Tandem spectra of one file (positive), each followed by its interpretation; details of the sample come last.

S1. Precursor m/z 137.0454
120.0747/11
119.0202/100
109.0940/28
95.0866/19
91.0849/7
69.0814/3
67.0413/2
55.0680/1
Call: Tentative composition C5H5N4O+. A better scan would help confirm this. Much of the strong signal is not assigned to this ion. Retention 3.6 min.

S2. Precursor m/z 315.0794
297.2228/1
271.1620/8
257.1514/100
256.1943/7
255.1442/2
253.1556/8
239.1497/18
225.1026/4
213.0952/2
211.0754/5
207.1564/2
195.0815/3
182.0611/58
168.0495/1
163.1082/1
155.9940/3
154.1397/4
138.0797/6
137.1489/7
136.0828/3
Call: Tentative composition C10H16N2NaO8+. A better scan would help confirm this. Much of the strong signal is not assigned to this ion. Retention 3.6 min.

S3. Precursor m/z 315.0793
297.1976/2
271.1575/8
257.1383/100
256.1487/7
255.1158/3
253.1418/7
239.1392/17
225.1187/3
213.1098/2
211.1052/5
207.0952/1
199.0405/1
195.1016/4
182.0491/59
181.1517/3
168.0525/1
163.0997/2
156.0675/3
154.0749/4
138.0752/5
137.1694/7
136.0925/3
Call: Tentative composition C10H16N2NaO8+. A better scan would help confirm this. Much of the strong signal is not assigned to this ion. Retention 3.6 min.

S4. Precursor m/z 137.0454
120.1379/11
119.0344/100 C4H7O4+ (H2O lost)
111.1260/1
109.1502/26
105.0846/1
81.0848/9
Call: Tentative composition C4H9O5+. A better scan would help confirm this. (p = 0.82). Retention 3.6 min.
Possible structures for C4H8O5 [M+H]+ (probability): Threonic acid, O=C(O)C(O)C(O)CO, p=0.18; none of these, p=0.82

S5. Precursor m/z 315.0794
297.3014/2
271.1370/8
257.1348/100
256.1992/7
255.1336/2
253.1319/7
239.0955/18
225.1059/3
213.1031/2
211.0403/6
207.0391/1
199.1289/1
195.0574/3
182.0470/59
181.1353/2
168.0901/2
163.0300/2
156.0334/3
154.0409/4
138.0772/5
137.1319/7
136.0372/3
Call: Tentative composition C10H16N2NaO8+. A better scan would help confirm this. Much of the strong signal is not assigned to this ion. Retention 3.6 min.

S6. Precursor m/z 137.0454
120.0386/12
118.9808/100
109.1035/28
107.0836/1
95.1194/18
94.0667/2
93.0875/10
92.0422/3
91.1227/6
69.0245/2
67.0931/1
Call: Tentative composition C5H5N4O+. A better scan would help confirm this. Much of the strong signal is not assigned to this ion. Retention 3.7 min.

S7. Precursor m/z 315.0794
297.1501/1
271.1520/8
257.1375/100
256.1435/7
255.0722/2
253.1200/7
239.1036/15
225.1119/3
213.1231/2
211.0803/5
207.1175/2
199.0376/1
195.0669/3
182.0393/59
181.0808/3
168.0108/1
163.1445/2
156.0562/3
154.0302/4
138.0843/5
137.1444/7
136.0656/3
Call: Tentative composition C10H16N2NaO8+. Much of the strong signal is not assigned to this ion. Retention 3.7 min.

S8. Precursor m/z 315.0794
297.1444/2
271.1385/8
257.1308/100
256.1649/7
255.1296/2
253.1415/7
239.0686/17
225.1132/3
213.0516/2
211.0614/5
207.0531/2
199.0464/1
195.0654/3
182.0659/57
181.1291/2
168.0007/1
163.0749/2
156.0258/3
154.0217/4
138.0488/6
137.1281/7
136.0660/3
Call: Tentative composition C10H16N2NaO8+. A better scan would help confirm this. Much of the strong signal is not assigned to this ion. Retention 3.7 min.

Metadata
Instrument: LTQ Orbitrap Velos (Thermo Scientific)
Study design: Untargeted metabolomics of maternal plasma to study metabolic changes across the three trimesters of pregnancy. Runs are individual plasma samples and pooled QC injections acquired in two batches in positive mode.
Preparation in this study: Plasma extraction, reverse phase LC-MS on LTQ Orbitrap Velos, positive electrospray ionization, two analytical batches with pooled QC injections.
Sample metadata: run type: pooled QC
Project: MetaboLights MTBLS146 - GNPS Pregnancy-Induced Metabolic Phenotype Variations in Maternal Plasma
